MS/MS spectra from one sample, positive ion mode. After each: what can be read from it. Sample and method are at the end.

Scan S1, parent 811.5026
strong (>30%): 89.0598 [C4H9O2+] 133.0859
medium (5-30%): 811.5029 [C38H76NaO16+ precursor] 57.0703 [C4H9+] 71.0859 [C5H11+] 87.0441 [C4H7O2+] 93.0699 [C7H9+] 95.0857 [C7H11+] 85.1013 [C6H13+] 119.0856 [C9H11+] 177.1121 [C8H17O4+] 79.0544 [C6H7+] 131.0856 [C10H11+] 145.1013 [C11H13+]
Assignment: Tentatively CCCCCCCCCC(=O)OCCOCCOCCOCCOCCOCCOCCOCCOCCOCCOCCOCCOCCOCCO (C38H76O16, [M+Na]+). Class: Fatty Acyls. This ion alone may not settle the call. Estimated probability 0.68. RT 354 s.

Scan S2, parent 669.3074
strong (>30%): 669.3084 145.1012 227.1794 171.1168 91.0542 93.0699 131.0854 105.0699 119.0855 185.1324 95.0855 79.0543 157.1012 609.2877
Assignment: Neutral losses: C2H4O2 to 609.2877. Formula candidates: C28H49N2O16+ (score 0.51, explains 100%); C40H45O9+ (score 0.09, explains 95%). Under C28H49N2O16+: peaks explained: 609.2877 C26H45N2O14+, 227.1794 C17H23+, 185.1324 C14H17+, 171.1168 C13H15+, 157.1012 C12H13+, 145.1012 C11H13+, 131.0854 C10H11+, 119.0855 C9H11+, 105.0699 C8H9+, 95.0855 C7H11+, 93.0699 C7H9+, 91.0542 C7H7+, 79.0543 C6H7+. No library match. RT 354 s.

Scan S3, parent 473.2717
strong (>30%): 473.2726 [C22H42NaO9+ precursor]
medium (5-30%): 319.1361 [C12H24NaO8+] 275.1099 [C10H20NaO7+] 199.1692 [C12H23O2+] 415.2666 [C20H40NaO7+]
weak (<5%): 424.2714 89.0598 [C4H9O2+] 261.1313 [C10H22NaO6+] 87.0441 [C4H7O2+] 133.0858 252.1286 424.7729 403.2009 320.1389
Assignment: Tentatively CCCCCCCCCC(=O)OCCOCCOCCOCCOCCOCC(=O)O (C22H42O9, [M+Na]+). Estimated probability 0.68. RT 354 s.
Chance of each structure for C22H42O9 [M+Na]+: CCCCCCCCCC(=O)OCCOCCOCCOCCOCCOCC(=O)O: 0.68; not listed: 0.32

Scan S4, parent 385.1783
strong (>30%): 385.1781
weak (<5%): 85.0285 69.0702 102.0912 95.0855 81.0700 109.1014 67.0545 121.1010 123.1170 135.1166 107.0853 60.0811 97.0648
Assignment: Fragments with one fitting formula: 135.1166 C10H15+, 123.1170 C9H15+, 121.1010 C9H13+, 109.1014 C8H13+, 107.0853 C8H11+, 102.0912 C5H12NO+, 97.0648 C6H9O+, 95.0855 C7H11+, 85.0285 C4H5O2+, 81.0700 C6H9+, 69.0702 C5H9+, 67.0545 C5H7+, 60.0811 C3H10N+. Often a marker: 85.0285 (the acylcarnitine marker); isomers are possible. Formula candidates: C18H29N2O5S+ (score 0.45, explains 96%). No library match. RT 355 s.

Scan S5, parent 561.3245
strong (>30%): 561.3245 [C26H50NaO11+ precursor]
medium (5-30%): 89.0597 [C4H9O2+]
weak (<5%): 133.0859 512.3229 503.3193 201.1638 [C15H21+] 275.1097 [C10H20NaO7+] 363.1621 [C14H28NaO9+] 512.8255 95.0856 [C7H11+] 199.1690 [C12H23O2+] 87.0442 [C4H7O2+] 145.1009 [C11H13+] 71.0858 [C5H11+]
Assignment: C26H50NaO11+; most likely C26H50O11 as [M+Na]+. No structure assigned. This scan alone may not settle the call. Estimated probability 0.75. RT 355 s.
Chance of each structure for C26H50O11 [M+Na]+: CCCCCCCCCC(=O)OCCOCCOCCOCCOCCOCCOCCOCC(=O)O: 0.39; not listed: 0.61

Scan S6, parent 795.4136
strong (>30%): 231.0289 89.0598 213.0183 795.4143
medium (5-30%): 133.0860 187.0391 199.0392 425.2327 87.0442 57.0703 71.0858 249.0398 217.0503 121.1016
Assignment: Fragments with one fitting formula: 121.1016 C9H13+, 89.0598 C4H9O2+, 87.0442 C4H7O2+, 71.0858 C5H11+, 57.0703 C4H9+. Often a marker: 89.0598 (polyethylene glycol unit); isomers are possible. Formula: undetermined. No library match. RT 356 s.

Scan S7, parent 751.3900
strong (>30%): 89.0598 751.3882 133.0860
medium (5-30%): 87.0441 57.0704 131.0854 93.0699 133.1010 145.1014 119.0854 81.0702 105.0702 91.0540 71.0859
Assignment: Formula candidates: C39H59O14+ (score 0.72, explains 96%). Top candidate: [M+H]+ of C39H58O14. Under C39H59O14+: assigned ions: 145.1014 C11H13+, 131.0854 C10H11+, 119.0854 C9H11+, 105.0702 C8H9+, 93.0699 C7H9+, 91.0540 C7H7+, 89.0598 C4H9O2+, 87.0441 C4H7O2+, 81.0702 C6H9+, 71.0859 C5H11+, 57.0704 C4H9+. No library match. RT 356 s.

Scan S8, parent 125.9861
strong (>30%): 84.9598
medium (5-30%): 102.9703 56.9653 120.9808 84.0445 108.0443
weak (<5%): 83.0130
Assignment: Likely calcium adduct ion: CaC3H4NO2+. Estimated probability 0.65. RT 356 s.

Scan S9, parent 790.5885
strong (>30%): 59.0496 [C3H7O+] 117.0910 [C6H13O2+]
medium (5-30%): 175.1329 [C9H19O3+] 57.0340 [C3H5O+] 89.0598 [C4H9O2+] 115.0753 [C6H11O2+]
weak (<5%): 233.1748 [C12H25O4+] 447.3467 133.0860 87.0442 101.0960 99.0804 177.1125 60.0529
Assignment: [M+NH4]+ of C39H80O14, probably CC(O)COC(C)COC(C)COC(C)COC(C)COC(C)COC(C)COC(C)COC(C)COC(C)COC(C)COC(C)COC(C)CO. Class: Organooxygen compounds. Estimated probability 0.77. RT 360 s.
Chance of each structure for C39H80O14 [M+NH4]+: CC(O)COC(C)COC(C)COC(C)COC(C)COC(C)COC(C)COC(C)COC(C)COC(C)COC(C)COC(C)COC(C)CO: 0.77; not listed: 0.23

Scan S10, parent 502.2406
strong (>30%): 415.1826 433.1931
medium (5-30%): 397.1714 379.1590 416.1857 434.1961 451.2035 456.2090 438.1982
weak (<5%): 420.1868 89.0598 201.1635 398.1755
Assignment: Best ion formula, uncertain: C22H41KNO9+. This ion alone may not settle the call. Some main peaks are unassigned, so the spectrum may be mixed. RT 360 s.

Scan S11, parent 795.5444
strong (>30%): 795.5436 [C39H80NaO14+ precursor] 89.0598 [C4H9O2+] 95.0855 [C7H11+] 133.0861 177.1640 [C13H21+]
medium (5-30%): 87.0440 [C4H7O2+] 81.0701 [C6H9+] 107.0854 [C8H11+] 121.1013 [C9H13+] 93.0699 [C7H9+] 79.0543 [C6H7+] 135.1167 [C10H15+] 177.1123 [C8H17O4+] 109.1006 [C8H13+]
Assignment: [M+Na]+ of C39H80O14, probably CC(O)COC(C)COC(C)COC(C)COC(C)COC(C)COC(C)COC(C)COC(C)COC(C)COC(C)COC(C)COC(C)CO. Class: Organooxygen compounds. This ion alone may not settle the call. Estimated probability 0.72. RT 360 s.

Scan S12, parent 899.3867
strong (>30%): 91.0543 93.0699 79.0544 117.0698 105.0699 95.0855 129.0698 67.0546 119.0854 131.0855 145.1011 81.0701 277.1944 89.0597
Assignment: Fragments with one fitting formula: 145.1011 C11H13+, 131.0855 C10H11+, 129.0698 C10H9+, 119.0854 C9H11+, 117.0698 C9H9+, 105.0699 C8H9+, 95.0855 C7H11+, 93.0699 C7H9+, 91.0543 C7H7+, 89.0597 C4H9O2+, 81.0701 C6H9+, 79.0544 C6H7+, 67.0546 C5H7+. Often a marker: 91.0543 (benzyl or tropylium), 89.0597 (polyethylene glycol unit); isomers are possible. Formula: undetermined. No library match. RT 360 s.

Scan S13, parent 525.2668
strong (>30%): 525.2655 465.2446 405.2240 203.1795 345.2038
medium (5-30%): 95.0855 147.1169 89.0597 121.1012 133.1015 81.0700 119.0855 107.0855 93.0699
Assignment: Neutral losses: C2H4O2 to 465.2446, C6H12O6 to 345.2038. Fragments with one fitting formula: 147.1169 C11H15+, 121.1012 C9H13+, 119.0855 C9H11+, 107.0855 C8H11+, 95.0855 C7H11+, 93.0699 C7H9+, 89.0597 C4H9O2+, 81.0700 C6H9+. Often a marker: 89.0597 (polyethylene glycol unit); isomers are possible. Formula candidates: C25H42NaO10+ (score 0.13, explains 100%). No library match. RT 361 s.

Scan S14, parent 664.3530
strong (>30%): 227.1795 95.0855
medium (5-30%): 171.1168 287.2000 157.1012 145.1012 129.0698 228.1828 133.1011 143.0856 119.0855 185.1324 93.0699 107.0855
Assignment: Formula candidates: C31H54NO14+ (score 0.71, explains 96%). Top candidate: [M+NH4]+ of C31H50O14. Under C31H54NO14+: fragments: 287.2000 C19H27O2+, 227.1795 C17H23+, 185.1324 C14H17+, 171.1168 C13H15+, 157.1012 C12H13+, 145.1012 C11H13+, 143.0856 C11H11+, 129.0698 C10H9+, 119.0855 C9H11+, 107.0855 C8H11+, 95.0855 C7H11+, 93.0699 C7H9+. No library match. RT 361 s.

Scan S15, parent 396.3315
strong (>30%): 89.0597 [C4H9O2+] 133.0860 239.1489 [C10H23O6+]
medium (5-30%): 85.1013 [C6H13+] 71.0858 [C5H11+] 57.0703 [C4H9+] 177.1121 [C8H17O4+] 379.3050 [C20H43O6+] 151.0965 [C6H15O4+]
weak (<5%): 195.1226 [C8H19O5+] 396.3296 [C20H46NO6+ precursor] 59.0496 240.1516 107.0704
Assignment: [M+NH4]+ of C20H42O6; a weak lead is 2-[2-[2-[2-(2-decoxyethoxy)ethoxy]ethoxy]ethoxy]ethanol, CCCCCCCCCCOCCOCCOCCOCCOCCO or something close to it. Class: Organooxygen compounds. Estimated probability 0.52. RT 361 s.
Chance of each structure for C20H42O6 [M+NH4]+: 2-[2-[2-[2-(2-decoxyethoxy)ethoxy]ethoxy]ethoxy]ethanol, CCCCCCCCCCOCCOCCOCCOCCOCCO: 0.52; CCCCC(C)CCCCOCCOCCOCCOCCOCCO: 0.06; CCCCCCC(C)CCOCCOCCOCCOCCOCCO: 0.05; CC(C)CCCCCCCOCCOCCOCCOCCOCCO: 0.04; CCCCCC(C)CCCOCCOCCOCCOCCOCCO: 0.04; not listed: 0.29

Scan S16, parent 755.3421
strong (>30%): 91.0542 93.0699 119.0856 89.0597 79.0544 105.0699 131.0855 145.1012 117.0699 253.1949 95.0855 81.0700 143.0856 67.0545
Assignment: Formula candidates: C44H51O11+ (score 0.54, explains 100%). Top candidate: [M+H]+ of C44H50O11. Under C44H51O11+: main product ions: 253.1949 C19H25+, 145.1012 C11H13+, 143.0856 C11H11+, 131.0855 C10H11+, 119.0856 C9H11+, 117.0699 C9H9+, 105.0699 C8H9+, 95.0855 C7H11+, 93.0699 C7H9+, 91.0542 C7H7+, 81.0700 C6H9+, 79.0544 C6H7+, 67.0545 C5H7+. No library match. RT 361 s.

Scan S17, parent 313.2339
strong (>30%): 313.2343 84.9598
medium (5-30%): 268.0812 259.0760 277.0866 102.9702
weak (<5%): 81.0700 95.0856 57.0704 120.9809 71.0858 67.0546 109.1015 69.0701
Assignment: Best ion formula, uncertain: C16H34NaO4+. This ion alone may not settle the call. RT 361 s.

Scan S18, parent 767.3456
strong (>30%): 89.0597 [C4H9O2+] 133.0859
medium (5-30%): 87.0442 [C4H7O2+] 93.0699 [C7H9+] 177.1123 [C8H17O4+] 131.0856 [C10H11+] 91.0542 [C7H7+] 105.0700 [C8H9+] 385.1804 [C26H25O3+] 79.0543 [C6H7+] 119.0856 [C9H11+] 145.1014 [C11H13+] 157.1016 [C12H13+] 81.0701 [C6H9+]
Assignment: Best ion formula, uncertain: C36H56NaO16+. This ion alone may not settle the call. Estimated probability 0.70. RT 362 s.

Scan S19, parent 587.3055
strong (>30%): 227.1796 [C17H23+] 95.0855 [C7H11+]
medium (5-30%): 171.1168 [C13H15+] 89.0597 [C4H9O2+] 145.1012 [C11H13+] 129.0698 [C10H9+] 313.2732 [C19H37O3+] 157.1013 [C12H13+] 119.0855 [C9H11+] 93.0699 [C7H9+] 143.0856 [C11H11+] 67.0545 [C5H7+] 133.1011 107.0855 [C8H11+]
Assignment: Best ion formula, uncertain: C29H47O12+. Estimated probability 0.59. RT 362 s.

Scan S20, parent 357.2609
strong (>30%): 357.2612 [C18H38NaO5+ precursor] 85.0285 [C4H5O2+]
medium (5-30%): 95.0855 [C7H11+] 121.1011 [C9H13+] 107.0855 [C8H11+] 177.1637 [C13H21+] 81.0700 [C6H9+] 93.0699 [C7H9+] 69.0338 [C4H5O+] 135.1167 [C10H15+] 79.0544 [C6H7+]
weak (<5%): 109.1011 [C8H13+] 60.0812 299.2209
Assignment: [M+Na]+ of C18H38O5; a weak lead is 2-[2-[2-(2-decoxyethoxy)ethoxy]ethoxy]ethanol, CCCCCCCCCCOCCOCCOCCOCCO or something close to it. Class: Organooxygen compounds. This ion alone may not settle the call. Estimated probability 0.56. RT 362 s.

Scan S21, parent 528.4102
strong (>30%): 89.0597 [C4H9O2+] 133.0859
medium (5-30%): 85.1013 [C6H13+] 177.1121 [C8H17O4+] 71.0858 [C5H11+] 57.0703 [C4H9+] 371.2283 [C16H35O9+] 87.0441 [C4H7O2+]
weak (<5%): 447.3489 447.1479 117.0911 511.3843 221.1384 107.0702
Assignment: Likely CCCCCCCCCCOCCOCCOCCOCCOCCOCCOCCOCCO or a close isomer (C26H54O9, [M+NH4]+). Class: Organooxygen compounds. Estimated probability 0.70. RT 363 s.
Chance of each structure for C26H54O9 [M+NH4]+: CCCCCCCCCCOCCOCCOCCOCCOCCOCCOCCOCCO: 0.70; not listed: 0.30

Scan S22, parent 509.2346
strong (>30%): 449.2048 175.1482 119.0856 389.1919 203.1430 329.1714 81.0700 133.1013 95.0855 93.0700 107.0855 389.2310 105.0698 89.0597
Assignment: Neutral losses: C6H12O6 to 329.1714. Fragments with one fitting formula: 119.0856 C9H11+, 107.0855 C8H11+, 105.0698 C8H9+, 95.0855 C7H11+, 93.0700 C7H9+, 89.0597 C4H9O2+, 81.0700 C6H9+. Often a marker: 89.0597 (polyethylene glycol unit); isomers are possible. Formula: undetermined. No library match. RT 363 s.

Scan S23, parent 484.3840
strong (>30%): 89.0598 [C4H9O2+] 133.0860
medium (5-30%): 85.1013 [C6H13+] 71.0858 [C5H11+] 327.2011 [C14H31O8+] 177.1122 [C8H17O4+] 57.0704 [C4H9+]
weak (<5%): 87.0442 467.3586 239.1493 283.1748 447.3472 141.1640 221.1384
Assignment: [M+NH4]+ of C24H50O8; a weak lead is CCCCCCCCCCOCCOCCOCCOCCOCCOCCOCCO or something close to it. Class: Organooxygen compounds. Estimated probability 0.67. RT 363 s.
Chance of each structure for C24H50O8 [M+NH4]+: CCCCCCCCCCOCCOCCOCCOCCOCCOCCOCCO: 0.67; not listed: 0.33

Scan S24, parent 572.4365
strong (>30%): 89.0598 [C4H9O2+] 133.0860
medium (5-30%): 85.1013 [C6H13+] 71.0859 [C5H11+] 177.1123 [C8H17O4+] 57.0704 [C4H9+] 87.0442 [C4H7O2+]
weak (<5%): 447.3470 73.0650 73.0287 221.1383 83.0856 415.2556 117.0911
Assignment: [M+NH4]+ of C28H58O10; a weak lead is CCCCCCCCCCOCCOCCOCCOCCOCCOCCOCCOCCOCCO or something close to it. Class: Organooxygen compounds. Estimated probability 0.53. RT 363 s.
Chance of each structure for C28H58O10 [M+NH4]+: CCCCCCCCCCOCCOCCOCCOCCOCCOCCOCCOCCOCCO: 0.53; CC(C)CCCCCCCOCCOCCOCCOCCOCCOCCOCCOCCOCCO: 0.04; not listed: 0.43

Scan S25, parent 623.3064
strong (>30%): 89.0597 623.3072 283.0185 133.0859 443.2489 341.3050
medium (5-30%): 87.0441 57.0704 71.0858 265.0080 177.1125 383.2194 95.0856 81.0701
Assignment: Fragments with one fitting formula: 95.0856 C7H11+, 89.0597 C4H9O2+, 87.0441 C4H7O2+, 81.0701 C6H9+, 71.0858 C5H11+, 57.0704 C4H9+. Often a marker: 89.0597 (polyethylene glycol unit); isomers are possible. Formula: undetermined. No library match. RT 364 s.

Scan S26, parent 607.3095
strong (>30%): 89.0597 [C4H9O2+] 133.0860 607.3080 [C30H48NaO11+ precursor]
medium (5-30%): 71.0858 [C5H11+] 87.0441 [C4H7O2+] 547.2869 [C28H44NaO9+] 427.2447 [C24H36NaO5+] 487.2655 [C26H40NaO7+] 95.0854 [C7H11+] 229.1951 [C17H25+] 367.2248 [C22H32NaO3+] 119.0855 [C9H11+] 177.1122 [C8H17O4+] 81.0700 [C6H9+]
Assignment: Best ion formula, uncertain: C30H48NaO11+. This ion alone may not settle the call. Estimated probability 0.71. RT 364 s.

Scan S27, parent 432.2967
strong (>30%): 217.1953 [C16H25+] 135.1168 [C10H15+] 95.0855 [C7H11+] 235.2056 [C16H27O+] 109.1012 [C8H13+] 89.0597 [C4H9O2+] 81.0700 [C6H9+] 121.1011 [C9H13+] 295.2261 [C18H31O3+] 161.1326 [C12H17+] 147.1168 [C11H15+]
medium (5-30%): 123.1168 [C9H15+] 133.0858 133.1012
Assignment: C22H42NO7+; most likely C22H38O7 as [M+NH4]+. No structure assigned. Estimated probability 0.81. RT 364 s.

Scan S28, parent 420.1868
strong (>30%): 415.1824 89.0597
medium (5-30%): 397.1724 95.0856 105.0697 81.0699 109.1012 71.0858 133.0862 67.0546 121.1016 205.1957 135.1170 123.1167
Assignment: Fragments with one fitting formula: 135.1170 C10H15+, 123.1167 C9H15+, 121.1016 C9H13+, 109.1012 C8H13+, 105.0697 C8H9+, 95.0856 C7H11+, 89.0597 C4H9O2+, 81.0699 C6H9+, 71.0858 C5H11+, 67.0546 C5H7+. Often a marker: 89.0597 (polyethylene glycol unit); isomers are possible. Formula: undetermined. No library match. RT 365 s.

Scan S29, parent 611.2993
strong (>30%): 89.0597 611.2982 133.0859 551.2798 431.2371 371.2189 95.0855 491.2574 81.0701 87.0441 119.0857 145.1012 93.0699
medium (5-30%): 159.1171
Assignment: Neutral losses: C2H4O2 to 551.2798, C6H12O6 to 431.2371. Fragments with one fitting formula: 159.1171 C12H15+, 145.1012 C11H13+, 119.0857 C9H11+, 95.0855 C7H11+, 93.0699 C7H9+, 89.0597 C4H9O2+, 87.0441 C4H7O2+, 81.0701 C6H9+. Often a marker: 89.0597 (polyethylene glycol unit); isomers are possible. Formula: undetermined. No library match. RT 365 s.

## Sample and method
Sample origin: Homo sapiens
Instrument: Q Exactive
Study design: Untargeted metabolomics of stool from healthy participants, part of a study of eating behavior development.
Clinical group: healthy
Material: stool
Extract: ethanol-water (9:1)
Method: C18 RP-UHPLC, Q Exactive, positive mode
Dataset: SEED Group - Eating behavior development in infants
